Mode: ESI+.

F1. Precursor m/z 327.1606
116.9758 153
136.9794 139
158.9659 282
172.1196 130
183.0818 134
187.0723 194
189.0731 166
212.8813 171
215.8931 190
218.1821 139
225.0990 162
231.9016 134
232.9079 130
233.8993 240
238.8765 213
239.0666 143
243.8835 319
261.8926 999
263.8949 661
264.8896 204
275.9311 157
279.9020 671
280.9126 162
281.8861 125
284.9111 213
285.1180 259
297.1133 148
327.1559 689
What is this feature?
Tentative composition C20H23O4+. A better scan would help confirm this. Much of the strong signal is not assigned to this ion. Observed at 768 s.

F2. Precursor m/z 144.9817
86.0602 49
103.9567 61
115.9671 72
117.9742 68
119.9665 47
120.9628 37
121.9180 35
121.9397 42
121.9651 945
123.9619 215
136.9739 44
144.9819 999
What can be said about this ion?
Likely inorganic or metal-containing ion. Estimated probability 0.80. Observed at 771 s.

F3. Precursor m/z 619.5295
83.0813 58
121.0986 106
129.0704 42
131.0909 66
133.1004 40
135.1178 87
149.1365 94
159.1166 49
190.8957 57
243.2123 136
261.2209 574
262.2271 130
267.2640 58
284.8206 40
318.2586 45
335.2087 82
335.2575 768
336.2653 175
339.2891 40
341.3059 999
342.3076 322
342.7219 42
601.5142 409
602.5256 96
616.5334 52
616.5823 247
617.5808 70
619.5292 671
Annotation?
Tentative composition C39H71O5+. Observed at 772 s.
Fragment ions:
  129.0704 C10H9+
  135.1178 C10H15+
  159.1166 C12H15+
  243.2123 C18H27+
  261.2209 C18H29O+
  335.2575 C21H35O3+
  341.3059 C21H41O3+
  601.5142 C39H69O4+ (loss of H2O)
  619.5292 C39H71O5+ precursor

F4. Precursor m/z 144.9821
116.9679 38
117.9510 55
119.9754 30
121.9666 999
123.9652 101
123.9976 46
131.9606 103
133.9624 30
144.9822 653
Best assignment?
Likely inorganic or metal-containing ion. Estimated probability 0.80. Observed at 772 s.

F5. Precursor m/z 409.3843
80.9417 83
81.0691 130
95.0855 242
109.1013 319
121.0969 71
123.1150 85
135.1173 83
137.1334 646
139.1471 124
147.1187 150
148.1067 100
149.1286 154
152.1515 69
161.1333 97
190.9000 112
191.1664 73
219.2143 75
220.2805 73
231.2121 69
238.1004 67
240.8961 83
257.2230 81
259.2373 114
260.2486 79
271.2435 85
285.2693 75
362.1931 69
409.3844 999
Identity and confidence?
Ion formula C30H49+; adduct and structure open. A better scan would help confirm this. Estimated probability 0.98. Observed at 776 s.
Fragment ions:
  81.0691 C6H9+
  95.0855 C7H11+
  109.1013 C8H13+
  135.1173 C10H15+
  137.1334 C10H17+
  139.1471 C10H19+
  161.1333 C12H17+
  231.2121 C17H27+ (loss of C13H22)
  271.2435 C20H31+ (loss of C10H18)
  409.3844 C30H49+ precursor

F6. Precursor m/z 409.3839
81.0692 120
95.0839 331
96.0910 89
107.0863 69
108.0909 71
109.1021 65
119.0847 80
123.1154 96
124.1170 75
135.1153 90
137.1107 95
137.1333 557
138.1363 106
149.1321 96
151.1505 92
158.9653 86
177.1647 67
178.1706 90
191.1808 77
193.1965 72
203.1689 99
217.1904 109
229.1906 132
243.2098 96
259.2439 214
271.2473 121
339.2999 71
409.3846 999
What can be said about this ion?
Tentative composition C30H49+. Estimated probability 0.81. Observed at 777 s.
Fragment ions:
  81.0692 C6H9+
  95.0839 C7H11+
  107.0863 C8H11+
  109.1021 C8H13+
  119.0847 C9H11+
  123.1154 C9H15+
  135.1153 C10H15+
  137.1333 C10H17+
  149.1321 C11H17+
  177.1647 C13H21+
  191.1808 C14H23+
  193.1965 C14H25+
  243.2098 C18H27+ (loss of C12H22)
  259.2439 C19H31+ (loss of C11H18)
  409.3846 C30H49+ precursor

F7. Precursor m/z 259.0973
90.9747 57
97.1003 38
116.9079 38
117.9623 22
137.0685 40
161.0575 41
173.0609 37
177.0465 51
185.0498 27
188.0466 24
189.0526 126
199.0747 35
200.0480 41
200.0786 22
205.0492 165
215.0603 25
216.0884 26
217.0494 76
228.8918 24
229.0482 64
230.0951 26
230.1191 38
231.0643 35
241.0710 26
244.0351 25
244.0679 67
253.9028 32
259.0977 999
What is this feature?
C15H15O4+; most likely C15H14O4 as [M+H]+. No structure assigned. Observed at 780 s.

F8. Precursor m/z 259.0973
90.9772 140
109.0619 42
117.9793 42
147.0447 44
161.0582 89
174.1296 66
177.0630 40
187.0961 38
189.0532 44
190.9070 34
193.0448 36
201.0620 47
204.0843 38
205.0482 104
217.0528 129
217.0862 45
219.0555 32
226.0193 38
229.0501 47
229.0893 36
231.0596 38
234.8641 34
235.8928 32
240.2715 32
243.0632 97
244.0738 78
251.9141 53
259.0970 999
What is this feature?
Tentative composition C15H15O4+. Observed at 781 s.

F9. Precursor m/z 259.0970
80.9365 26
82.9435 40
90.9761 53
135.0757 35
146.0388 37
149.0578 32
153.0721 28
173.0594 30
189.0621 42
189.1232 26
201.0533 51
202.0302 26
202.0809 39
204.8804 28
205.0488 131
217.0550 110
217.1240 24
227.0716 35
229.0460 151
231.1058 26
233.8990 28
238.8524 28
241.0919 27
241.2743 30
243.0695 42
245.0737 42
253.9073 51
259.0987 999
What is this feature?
Ion formula C15H15O4+; adduct and structure open. Observed at 782 s.

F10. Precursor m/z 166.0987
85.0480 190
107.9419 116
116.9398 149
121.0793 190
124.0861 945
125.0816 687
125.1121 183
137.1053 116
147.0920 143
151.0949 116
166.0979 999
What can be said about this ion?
Tentative composition C8H12N3O+. A better scan would help confirm this. Observed at 784 s.

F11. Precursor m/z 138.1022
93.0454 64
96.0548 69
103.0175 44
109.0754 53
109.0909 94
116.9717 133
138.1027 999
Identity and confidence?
Tentative composition C7H12N3+. Observed at 786 s.

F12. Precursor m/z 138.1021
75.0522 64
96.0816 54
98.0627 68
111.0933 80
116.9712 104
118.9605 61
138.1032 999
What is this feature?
Tentative composition C7H12N3+. A better scan would help confirm this. Observed at 788 s.

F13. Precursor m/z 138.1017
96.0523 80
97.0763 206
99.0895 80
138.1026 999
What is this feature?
Ion formula C7H12N3+; adduct and structure open. A better scan would help confirm this. Estimated probability 0.92. Observed at 789 s.
Fragment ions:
  97.0763 C5H9N2+ (loss of C2H3N)
  138.1026 C7H12N3+ precursor

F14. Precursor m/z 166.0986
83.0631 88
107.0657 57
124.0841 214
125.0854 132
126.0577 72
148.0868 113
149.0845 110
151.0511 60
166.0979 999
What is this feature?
Tentative composition C8H12N3O+. A better scan would help confirm this. Observed at 790 s.

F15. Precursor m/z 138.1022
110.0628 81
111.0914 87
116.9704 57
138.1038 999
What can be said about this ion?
C7H12N3+; most likely C7H11N3 as [M+H]+. No structure assigned. Observed at 793 s.

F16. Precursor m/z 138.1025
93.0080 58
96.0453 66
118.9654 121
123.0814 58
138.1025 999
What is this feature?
Tentative composition C7H12N3+. Observed at 795 s.

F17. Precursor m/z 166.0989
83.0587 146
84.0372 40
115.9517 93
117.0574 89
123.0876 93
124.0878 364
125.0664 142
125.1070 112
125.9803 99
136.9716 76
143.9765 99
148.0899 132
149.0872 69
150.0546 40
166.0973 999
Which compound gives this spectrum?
Tentative composition C8H12N3O+. A better scan would help confirm this. Observed at 797 s.

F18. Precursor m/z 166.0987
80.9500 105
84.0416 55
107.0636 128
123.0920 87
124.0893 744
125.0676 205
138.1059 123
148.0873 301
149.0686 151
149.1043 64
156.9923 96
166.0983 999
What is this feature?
Tentative composition C8H12N3O+. A better scan would help confirm this. Observed at 800 s.

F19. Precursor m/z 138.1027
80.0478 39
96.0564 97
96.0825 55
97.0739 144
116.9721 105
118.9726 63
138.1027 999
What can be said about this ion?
Ion formula C7H12N3+; adduct and structure open. A better scan would help confirm this. Observed at 800 s.

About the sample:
Organism or sample type: Citrus sinensis
Acquired on: maXis 4G
Study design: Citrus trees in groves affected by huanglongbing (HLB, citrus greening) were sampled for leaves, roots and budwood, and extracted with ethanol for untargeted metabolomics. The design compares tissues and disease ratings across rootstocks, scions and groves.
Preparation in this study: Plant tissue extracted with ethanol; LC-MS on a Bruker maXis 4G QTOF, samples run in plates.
Material: Leaf
Health: Survivor
Genotype: rootstock: Sour Orange
Strain: Parson Brown
Hlb disease rating: 2
Data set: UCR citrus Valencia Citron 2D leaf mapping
